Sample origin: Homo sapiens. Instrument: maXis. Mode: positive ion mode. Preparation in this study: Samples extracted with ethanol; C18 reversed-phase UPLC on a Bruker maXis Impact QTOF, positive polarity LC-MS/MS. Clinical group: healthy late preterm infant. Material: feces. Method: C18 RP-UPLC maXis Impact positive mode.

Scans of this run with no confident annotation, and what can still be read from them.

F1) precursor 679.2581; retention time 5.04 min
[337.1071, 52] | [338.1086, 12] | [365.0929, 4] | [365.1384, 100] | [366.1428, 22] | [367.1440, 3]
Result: Candidate ion formulas, none certain: C28H43N2O17+ (score 0.11, explains 97%); C31H44NaO15+ (score 0.10, explains 97%). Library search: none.

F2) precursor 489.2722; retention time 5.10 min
[133.1010, 3] | [157.1049, 2] | [261.1334, 2] | [319.1381, 32] | [320.1434, 3] | [395.2959, 3] | [431.2644, 8] | [432.2639, 3] | [471.2575, 3] [C22H40NaO9+ (loss of H2O)] | [489.2723, 100] [precursor]
Result: Ion C22H42NaO10+, likely [M+Na]+ of C22H42O10; structure open. Estimated probability 0.75.

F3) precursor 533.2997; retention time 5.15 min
[105.0359, 2] | [161.1350, 2] [C12H17+] | [183.0632, 2] [C7H12NaO4+] | [197.1546, 2] [C12H21O2+] | [305.1611, 3] | [363.1667, 17] | [364.1677, 4] | [475.2935, 6] | [515.2881, 3] [C24H44NaO10+ (loss of H2O)] | [533.3006, 100] [precursor]
Result: Ion C24H46NaO11+, likely [M+Na]+ of C24H46O11; structure open. A better scan would help confirm this. Estimated probability 0.73.

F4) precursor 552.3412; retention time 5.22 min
[201.1650, 17] [C15H21+] | [255.2144, 23] | [395.2979, 80] | [396.3026, 19] | [498.3094, 31] [C30H44NO3S+ (loss of 3 H2O)] | [516.3196, 100] [C30H46NO4S+ (loss of 2 H2O)] | [517.3224, 46] | [534.3325, 65] [C30H48NO5S+ (loss of H2O)] | [535.3360, 21] | [552.3397, 21] [precursor]
Result: Ion formula probably C30H50NO6S+. A better scan would help confirm this. Estimated probability 0.82.

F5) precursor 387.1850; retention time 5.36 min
[85.0292, 8] [C4H5O2+] | [93.0705, 7] [C7H9+] | [105.0717, 100] [C8H9+] | [106.0728, 12] | [109.1016, 5] [C8H13+] | [121.0661, 13] [C8H9O+] | [173.1334, 6] [C13H17+] | [229.1105, 58] [C11H17O5+] | [230.1187, 25] | [231.1277, 19]
Result: Ion formula probably C22H27O6+. A better scan would help confirm this. Estimated probability 0.71.
Chance of each structure for C22H26O6 [M+H]+: Cc1ccc(C2OC3COC(c4ccc(C)cc4)OC3C(C(O)CO)O2)cc1, p=0.27; Cc1cccc(C2OC3COC(c4cccc(C)c4)OC3C(C(O)CO)O2)c1, p=0.05; Cc1ccc(C2OC3COC(c4ccccc4C)OC3C(C(O)CO)O2)cc1, p=0.04; not listed, p=0.64

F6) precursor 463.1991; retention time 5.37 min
[126.0240, 12] | [147.1178, 7] [C11H15+] | [159.1200, 6] | [161.1389, 6] | [199.1485, 6] | [208.0649, 6] | [215.1851, 6] | [233.0825, 8] [C13H13O4+] | [347.1141, 15] [C16H20NaO7+] | [463.1995, 100] [precursor]
Result: Ion formula probably C22H32NaO9+. A better scan would help confirm this. Estimated probability 0.76.

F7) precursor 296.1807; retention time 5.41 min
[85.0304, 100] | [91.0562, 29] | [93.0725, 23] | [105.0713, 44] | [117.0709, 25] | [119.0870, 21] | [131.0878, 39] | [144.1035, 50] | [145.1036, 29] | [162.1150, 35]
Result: Low-mass fragments fit 117.0709 C9H9+, 85.0304 C4H5O2+. No formula scored well. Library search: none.

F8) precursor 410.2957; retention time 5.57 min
[107.0864, 14] [C8H11+] | [109.1025, 27] [C8H13+] | [119.0870, 20] [C9H11+] | [133.1033, 20] [C10H13+] | [144.1048, 17] | [147.1198, 8] | [163.1504, 12] [C12H19+] | [189.1670, 27] | [207.1749, 10] [C14H23O+] | [410.2956, 100] [precursor]
Result: Ion C23H40NO5+, likely [M+H]+ of C23H39NO5; structure open. Estimated probability 0.79.

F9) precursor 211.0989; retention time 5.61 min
[77.0418, 12] | [95.0514, 13] | [96.0543, 5] | [105.0355, 100] [C7H5O+ benzoyl] | [106.0390, 7] | [149.0613, 51] [C9H9O2+ (loss of C2H6O2)] | [150.0630, 7]
Result: Likely 2-(2-Hydroxyethoxy)ethyl benzoate, O=C(OCCOCCO)c1ccccc1 (C11H14O4, [M+H]+). Class: Benzene and substituted derivatives. Estimated probability 0.75.
Chance of each structure for C11H14O4 [M+H]+: 2-(2-Hydroxyethoxy)ethyl benzoate, O=C(OCCOCCO)c1ccccc1, p=0.75; not listed, p=0.25

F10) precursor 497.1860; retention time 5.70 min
[129.0553, 8] [C6H9O3+] | [149.0618, 3] [C9H9O2+] | [233.0806, 25] | [234.0820, 7] | [277.0734, 23] [C14H13O6+] | [278.0734, 5] | [375.1434, 4] | [381.0997, 23] [C19H18NaO7+] | [382.1059, 5] | [497.1843, 100] [precursor]
Result: Ion C25H30NaO9+, likely [M+Na]+ of C25H30O9; structure open. Class: Benzene and substituted derivatives. Estimated probability 0.89.

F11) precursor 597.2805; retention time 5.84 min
[225.1888, 8] | [297.1271, 51] | [298.1319, 11] | [299.1464, 7] [C22H19O+] | [311.1429, 61] | [312.1459, 8] | [313.1559, 8] [C18H21N2O3+] | [367.3394, 11] | [464.1872, 7] | [597.2773, 100] [precursor]
Result: Ion C34H37N4O6+, likely [M+H]+ of C34H36N4O6; structure open. Class: Tetrapyrroles and derivatives. Estimated probability 0.85.

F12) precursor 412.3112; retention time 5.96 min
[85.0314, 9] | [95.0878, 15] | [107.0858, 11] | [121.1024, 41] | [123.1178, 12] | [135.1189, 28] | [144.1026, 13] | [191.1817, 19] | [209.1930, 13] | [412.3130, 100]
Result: Low-mass fragments fit 135.1189 C10H15+, 123.1178 C9H15+, 121.1024 C9H13+. Candidate ion formulas, none certain: C23H42NO5+ (score 0.10, explains 77%). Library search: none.

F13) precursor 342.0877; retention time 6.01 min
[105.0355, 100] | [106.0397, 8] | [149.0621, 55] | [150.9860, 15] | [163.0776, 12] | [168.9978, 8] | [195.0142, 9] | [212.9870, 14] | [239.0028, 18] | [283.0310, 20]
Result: No formula scored well. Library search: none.

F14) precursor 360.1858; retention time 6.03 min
[105.0360, 31] | [106.0394, 4] | [121.0310, 2] | [149.0617, 100] [C9H9O2+] | [150.0648, 11] | [163.0779, 9] [C10H11O2+] | [164.0781, 3]
Result: Ion formula probably C20H26NO5+. A better scan would help confirm this. Estimated probability 0.88.

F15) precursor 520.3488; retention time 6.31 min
[86.0993, 7] | [104.1085, 21] [C5H14NO+] | [125.0015, 4] [C2H6O4P+] | [149.0628, 3] | [163.0768, 2] | [184.0760, 100] | [185.0805, 5] | [337.2794, 4] | [502.3339, 7] [C26H49NO6P+ (loss of H2O)] | [520.3503, 19]
Result: Ion C26H51NO7P+, likely [M+H]+ of C26H50NO7P; structure open. Class: Glycerophospholipids. Estimated probability 0.98.

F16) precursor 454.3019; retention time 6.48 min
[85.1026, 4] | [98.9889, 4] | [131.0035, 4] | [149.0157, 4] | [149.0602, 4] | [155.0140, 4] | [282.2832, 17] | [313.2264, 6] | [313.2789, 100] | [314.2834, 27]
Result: Candidate ion formulas, none certain: C25H44NO4S+ (score 0.19, explains 100%). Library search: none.

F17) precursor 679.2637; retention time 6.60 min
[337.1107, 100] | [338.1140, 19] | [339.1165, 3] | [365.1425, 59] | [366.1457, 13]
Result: Candidate ion formulas, none certain: C33H43O15+ (score 0.36, explains 100%). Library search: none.

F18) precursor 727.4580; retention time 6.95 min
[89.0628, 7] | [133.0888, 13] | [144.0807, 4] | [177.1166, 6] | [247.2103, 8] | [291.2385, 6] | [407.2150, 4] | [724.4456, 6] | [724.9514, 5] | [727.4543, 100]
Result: No formula scored well. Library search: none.

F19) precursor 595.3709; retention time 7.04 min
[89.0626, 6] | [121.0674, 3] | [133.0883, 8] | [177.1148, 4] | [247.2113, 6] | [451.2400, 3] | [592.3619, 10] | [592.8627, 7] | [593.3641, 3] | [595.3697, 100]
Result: No formula scored well. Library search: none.

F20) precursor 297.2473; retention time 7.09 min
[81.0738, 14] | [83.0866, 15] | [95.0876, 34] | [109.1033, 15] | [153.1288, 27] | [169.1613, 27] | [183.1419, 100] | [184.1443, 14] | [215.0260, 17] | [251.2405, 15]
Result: Mass differences fit CH2O2 to 251.2405. Low-mass fragments fit 169.1613 C11H21O+, 109.1033 C8H13+, 95.0876 C7H11+, 83.0866 C6H11+. No formula scored well. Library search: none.

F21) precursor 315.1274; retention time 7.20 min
[105.0358, 40] | [106.0388, 2] | [149.0621, 100] [C9H9O2+] | [150.0654, 11]
Result: Likely Diethylene glycol dibenzoate, O=C(OCCOCCOC(=O)c1ccccc1)c1ccccc1 or a close isomer (C18H18O5, [M+H]+). Estimated probability 0.89.
Chance of each structure for C18H18O5 [M+H]+: Diethylene glycol dibenzoate, O=C(OCCOCCOC(=O)c1ccccc1)c1ccccc1, p=0.45; not listed, p=0.55

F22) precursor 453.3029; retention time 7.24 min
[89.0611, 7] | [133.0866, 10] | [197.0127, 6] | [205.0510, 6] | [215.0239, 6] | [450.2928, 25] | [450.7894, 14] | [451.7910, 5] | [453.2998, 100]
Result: Ion formula probably C27H42NaO4+. Another ion of the same compound would help confirm this.

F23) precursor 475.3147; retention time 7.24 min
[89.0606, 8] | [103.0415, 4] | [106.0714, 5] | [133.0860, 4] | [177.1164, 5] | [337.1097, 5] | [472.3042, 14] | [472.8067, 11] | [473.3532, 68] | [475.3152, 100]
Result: Ion formula probably C27H43N2O5+. This spectrum alone may not be enough to confirm it.

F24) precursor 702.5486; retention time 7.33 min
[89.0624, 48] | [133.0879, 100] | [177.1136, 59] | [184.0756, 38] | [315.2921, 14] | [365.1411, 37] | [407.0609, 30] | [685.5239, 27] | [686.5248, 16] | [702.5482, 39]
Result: Mass differences fit NH3 to 685.5239. No formula scored well. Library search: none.

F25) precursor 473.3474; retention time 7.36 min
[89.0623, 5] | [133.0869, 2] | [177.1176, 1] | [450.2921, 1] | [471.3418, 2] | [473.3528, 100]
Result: Ion formula probably C24H50NaO7+. A better scan would help confirm this.

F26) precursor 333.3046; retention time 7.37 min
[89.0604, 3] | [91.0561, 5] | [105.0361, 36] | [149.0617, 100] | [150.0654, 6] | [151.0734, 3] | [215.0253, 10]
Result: The ion is C19H41O4+. A better scan would help confirm this. Much of the strong signal is not assigned to this ion.

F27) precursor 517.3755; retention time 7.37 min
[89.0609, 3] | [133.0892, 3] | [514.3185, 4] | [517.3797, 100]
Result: The ion is C26H54NaO8+. Another ion of the same compound would help confirm this.

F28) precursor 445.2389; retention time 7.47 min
[179.0699, 23] | [259.0372, 21] [C8H13NaO6P+] | [315.1011, 25] [C12H21NaO6P+] | [333.1125, 17] [C12H23NaO7P+] | [343.1693, 5] | [371.1652, 6] [C16H29NaO6P+ (loss of C4H10O)] | [389.1759, 37] [C16H31NaO7P+ (loss of C4H8)] | [390.1795, 6] | [443.3408, 100] | [445.2393, 85] [precursor]
Result: Ion formula probably C20H39NaO7P+. A better scan would help confirm this. Estimated probability 0.64.
Chance of each structure for C20H39O7P [M+Na]+: dibutyl 2-dibutoxyphosphorylbutanedioate, CCCCOC(=O)CC(C(=O)OCCCC)P(=O)(OCCCC)OCCCC, p=0.35; not listed, p=0.65

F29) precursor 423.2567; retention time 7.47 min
[134.9859, 10] [C3H4O4P+] | [152.9970, 40] [C3H6O5P+] | [162.9813, 31] [C4H4O5P+] | [180.9920, 100] [C4H6O6P+] | [181.9957, 4] | [199.0028, 15] | [237.0551, 5] [C8H14O6P+]
Result: Ion C20H40O7P+, likely [M+H]+ of C20H39O7P; structure open. A better scan would help confirm this. Estimated probability 0.78.
Chance of each structure for C20H39O7P [M+H]+: dibutyl 2-dibutoxyphosphorylbutanedioate, CCCCOC(=O)CC(C(=O)OCCCC)P(=O)(OCCCC)OCCCC, p=0.45; not listed, p=0.55

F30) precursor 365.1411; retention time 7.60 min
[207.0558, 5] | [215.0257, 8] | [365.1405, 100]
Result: Ion formula probably C20H22NaO5+. A better scan would help confirm this.
